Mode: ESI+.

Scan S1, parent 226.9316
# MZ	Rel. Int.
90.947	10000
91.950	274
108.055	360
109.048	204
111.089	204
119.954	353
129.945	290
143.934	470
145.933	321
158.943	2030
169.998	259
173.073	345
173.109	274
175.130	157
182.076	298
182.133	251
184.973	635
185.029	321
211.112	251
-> Likely inorganic or metal-containing ion. Elutes at 9.8 min.

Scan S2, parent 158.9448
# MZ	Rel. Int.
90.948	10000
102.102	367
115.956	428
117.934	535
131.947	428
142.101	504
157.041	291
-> Likely inorganic or metal-containing ion. Elutes at 9.8 min.

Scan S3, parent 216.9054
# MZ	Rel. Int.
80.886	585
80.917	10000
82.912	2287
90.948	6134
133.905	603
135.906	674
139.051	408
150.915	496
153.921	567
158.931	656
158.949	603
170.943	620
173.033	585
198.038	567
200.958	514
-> Likely inorganic or metal-containing ion. Elutes at 9.9 min.

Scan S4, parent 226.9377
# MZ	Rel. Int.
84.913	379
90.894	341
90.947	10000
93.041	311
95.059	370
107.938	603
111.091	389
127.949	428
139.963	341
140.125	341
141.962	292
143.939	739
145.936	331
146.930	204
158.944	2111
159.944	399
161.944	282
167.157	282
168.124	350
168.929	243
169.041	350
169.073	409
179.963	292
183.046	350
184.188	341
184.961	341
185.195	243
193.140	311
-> Likely inorganic or metal-containing ion. Elutes at 9.9 min.

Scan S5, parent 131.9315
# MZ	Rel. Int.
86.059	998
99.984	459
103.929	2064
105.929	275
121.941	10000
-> Likely inorganic or metal-containing ion. Elutes at 9.9 min.

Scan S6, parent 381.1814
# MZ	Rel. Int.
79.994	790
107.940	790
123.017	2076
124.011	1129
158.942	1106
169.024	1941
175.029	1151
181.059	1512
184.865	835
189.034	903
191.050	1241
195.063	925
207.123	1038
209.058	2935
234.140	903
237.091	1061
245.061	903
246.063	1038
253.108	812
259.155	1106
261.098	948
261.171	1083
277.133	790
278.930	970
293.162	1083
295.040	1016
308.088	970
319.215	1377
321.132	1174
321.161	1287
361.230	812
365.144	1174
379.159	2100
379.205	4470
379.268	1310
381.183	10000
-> Ion formula probably C22H25N2O4+. This scan alone may not settle the call. Elutes at 10.3 min.

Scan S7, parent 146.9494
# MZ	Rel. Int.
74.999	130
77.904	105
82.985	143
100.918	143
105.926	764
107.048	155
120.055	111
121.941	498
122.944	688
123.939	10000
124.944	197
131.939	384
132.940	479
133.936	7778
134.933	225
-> Likely inorganic or metal-containing ion. Elutes at 10.3 min.

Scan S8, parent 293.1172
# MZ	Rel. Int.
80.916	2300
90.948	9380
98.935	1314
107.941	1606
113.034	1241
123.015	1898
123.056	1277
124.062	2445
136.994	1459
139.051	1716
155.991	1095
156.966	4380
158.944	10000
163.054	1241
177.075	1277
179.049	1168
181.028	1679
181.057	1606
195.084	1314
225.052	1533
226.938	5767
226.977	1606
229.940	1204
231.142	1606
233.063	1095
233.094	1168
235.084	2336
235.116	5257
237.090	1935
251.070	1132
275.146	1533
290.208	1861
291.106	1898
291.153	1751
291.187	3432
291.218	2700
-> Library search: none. No confident formula. Losses from the precursor: C3H6 to 251.070, C2H4O2 to 233.094. Elutes at 10.5 min.

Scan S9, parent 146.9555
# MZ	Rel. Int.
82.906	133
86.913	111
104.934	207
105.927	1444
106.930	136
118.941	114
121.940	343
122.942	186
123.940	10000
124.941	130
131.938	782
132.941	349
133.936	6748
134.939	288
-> Likely inorganic or metal-containing ion. Elutes at 10.5 min.

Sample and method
Mass spectrometer: maXis
Study design: Evaluation of a fecal sampling kit by LC-MS, comparing swab storage solutions of 95% versus 100% ethanol. Kit components (swabs, solutions) and solvents were run as blanks alongside human fecal swab samples.
Run type: blank
Title: 20200205 FecalKit LCMS Evaluation
Tags: fecal, swabs
